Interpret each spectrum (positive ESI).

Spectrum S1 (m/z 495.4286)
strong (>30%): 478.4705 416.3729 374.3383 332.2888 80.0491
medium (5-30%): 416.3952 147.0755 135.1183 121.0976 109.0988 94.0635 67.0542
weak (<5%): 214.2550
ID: Low-mass fragments fit 147.0755 C5H11N2O3+, 80.0491 C5H6N+, 67.0542 C5H7+. Formula: undetermined. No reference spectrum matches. tR 584 s.

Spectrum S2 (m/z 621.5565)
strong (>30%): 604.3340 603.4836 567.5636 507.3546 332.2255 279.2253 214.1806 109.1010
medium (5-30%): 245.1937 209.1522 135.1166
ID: Low-mass fragments fit 135.1166 C10H15+, 109.1010 C8H13+. Formula: undetermined. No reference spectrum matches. tR 584 s.

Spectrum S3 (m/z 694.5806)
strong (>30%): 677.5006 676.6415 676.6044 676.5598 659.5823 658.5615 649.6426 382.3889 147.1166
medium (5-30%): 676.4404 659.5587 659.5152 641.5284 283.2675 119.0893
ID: Neutral losses: 2 H2O to 658.5615. Low-mass fragments fit 147.1166 C11H15+. Formula: undetermined. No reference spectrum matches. tR 584 s.

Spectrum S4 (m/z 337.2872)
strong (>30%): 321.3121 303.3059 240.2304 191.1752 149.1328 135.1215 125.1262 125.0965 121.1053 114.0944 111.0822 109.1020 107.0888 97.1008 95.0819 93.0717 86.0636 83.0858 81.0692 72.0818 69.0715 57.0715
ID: Low-mass fragments fit 149.1328 C11H17+, 109.1020 C8H13+, 97.1008 C7H13+, 83.0858 C6H11+, 72.0818 C4H10N+. Formula: undetermined. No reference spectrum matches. tR 587 s.

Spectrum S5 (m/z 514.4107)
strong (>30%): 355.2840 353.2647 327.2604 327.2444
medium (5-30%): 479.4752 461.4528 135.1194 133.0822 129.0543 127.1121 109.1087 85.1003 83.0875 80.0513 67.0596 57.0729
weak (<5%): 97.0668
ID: Ion formula probably C29H56NO6+. Much of the strong signal is not assigned to this ion. tR 593 s.

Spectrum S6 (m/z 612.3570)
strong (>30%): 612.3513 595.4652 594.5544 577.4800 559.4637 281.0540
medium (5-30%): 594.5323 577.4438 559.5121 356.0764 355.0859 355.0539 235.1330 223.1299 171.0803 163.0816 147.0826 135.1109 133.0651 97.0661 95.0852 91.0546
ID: Low-mass fragments fit 95.0852 C7H11+, 91.0546 C7H7+. Formula: undetermined. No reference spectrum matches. tR 593 s.

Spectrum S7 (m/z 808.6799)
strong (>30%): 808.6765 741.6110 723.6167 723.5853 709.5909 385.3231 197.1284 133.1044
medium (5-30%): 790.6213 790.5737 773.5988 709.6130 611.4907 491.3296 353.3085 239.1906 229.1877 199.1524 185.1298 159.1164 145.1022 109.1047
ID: Low-mass fragments fit 159.1164 C12H15+, 145.1022 C11H13+. Formula: undetermined. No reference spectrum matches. tR 602 s.

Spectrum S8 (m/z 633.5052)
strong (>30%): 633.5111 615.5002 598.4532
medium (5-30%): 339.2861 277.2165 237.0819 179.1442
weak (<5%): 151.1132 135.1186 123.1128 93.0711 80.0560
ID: Ion formula probably C39H69O6+. Another ion of the same compound would help confirm this. tR 611 s.
Annotated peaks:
- 93.0711 C7H9+
- 179.1442 C12H19O+
- 277.2165 C18H29O2+
- 615.5002 C39H67O5+ (H2O lost)
- 633.5111 C39H69O6+ precursor

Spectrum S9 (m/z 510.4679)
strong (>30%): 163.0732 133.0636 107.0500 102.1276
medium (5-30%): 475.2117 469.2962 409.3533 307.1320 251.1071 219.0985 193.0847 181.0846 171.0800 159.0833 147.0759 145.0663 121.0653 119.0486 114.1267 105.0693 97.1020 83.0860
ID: Tentative formulas, best first: C35H60NO+, score 0.75. If right, neutral C35H59NO, [M+H]+. Under C35H60NO+: assigned ions: 171.0800 C12H11O+, 133.0636 C9H9O+, 121.0653 C8H9O+, 119.0486 C8H7O+, 114.1267 C7H16N+, 107.0500 C7H7O+, 105.0693 C8H9+, 102.1276 C6H16N+, 97.1020 C7H13+, 83.0860 C6H11+. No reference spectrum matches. tR 613 s.

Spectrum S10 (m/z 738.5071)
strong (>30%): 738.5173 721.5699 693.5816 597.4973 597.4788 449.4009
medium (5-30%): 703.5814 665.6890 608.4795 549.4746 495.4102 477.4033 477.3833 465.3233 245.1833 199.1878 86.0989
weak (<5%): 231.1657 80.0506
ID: Ion formula probably C41H73NO8P+. tR 613 s.

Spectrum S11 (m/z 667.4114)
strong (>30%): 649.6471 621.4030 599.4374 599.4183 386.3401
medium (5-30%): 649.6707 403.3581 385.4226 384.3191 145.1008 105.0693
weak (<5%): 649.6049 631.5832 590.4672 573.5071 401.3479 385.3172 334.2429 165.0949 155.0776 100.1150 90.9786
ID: Neutral losses: CH2O2 to 621.4030. Low-mass fragments fit 145.1008 C11H13+. Formula: undetermined. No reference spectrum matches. tR 615 s.

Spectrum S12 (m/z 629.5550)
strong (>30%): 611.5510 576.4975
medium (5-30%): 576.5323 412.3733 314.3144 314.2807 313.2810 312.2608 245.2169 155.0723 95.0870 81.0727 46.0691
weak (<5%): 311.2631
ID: Ion formula probably C37H74NO6+. The selected precursor is its M+1 isotope peak. tR 618 s.

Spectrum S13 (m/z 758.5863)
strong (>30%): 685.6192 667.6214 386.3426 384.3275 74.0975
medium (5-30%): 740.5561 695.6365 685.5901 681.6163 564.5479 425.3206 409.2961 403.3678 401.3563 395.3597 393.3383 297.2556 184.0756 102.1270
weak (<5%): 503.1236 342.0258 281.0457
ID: Low-mass fragments fit 102.1270 C6H16N+, 74.0975 C4H12N+. Formula: undetermined. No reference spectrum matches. tR 632 s.

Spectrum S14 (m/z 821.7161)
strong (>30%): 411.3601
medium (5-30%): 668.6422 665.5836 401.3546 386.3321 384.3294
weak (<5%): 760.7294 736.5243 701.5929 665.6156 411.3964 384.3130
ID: Ion formula probably C58H93O2+. tR 639 s.
Annotated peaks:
- 411.3601 C29H47O+
- 411.3964 C30H51+

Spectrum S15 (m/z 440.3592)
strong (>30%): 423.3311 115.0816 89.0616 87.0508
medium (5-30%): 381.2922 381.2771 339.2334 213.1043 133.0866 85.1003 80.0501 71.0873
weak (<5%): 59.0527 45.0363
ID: Ion formula probably C22H50NO7+. The call may need more than this one scan. Much of the strong signal is not assigned to this ion. tR 640 s.

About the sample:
Source given for the study: unidentified soil organisms
MS platform: TripleTOF 5600
Sample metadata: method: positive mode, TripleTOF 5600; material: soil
Title: Nitrogen deposition soil samples
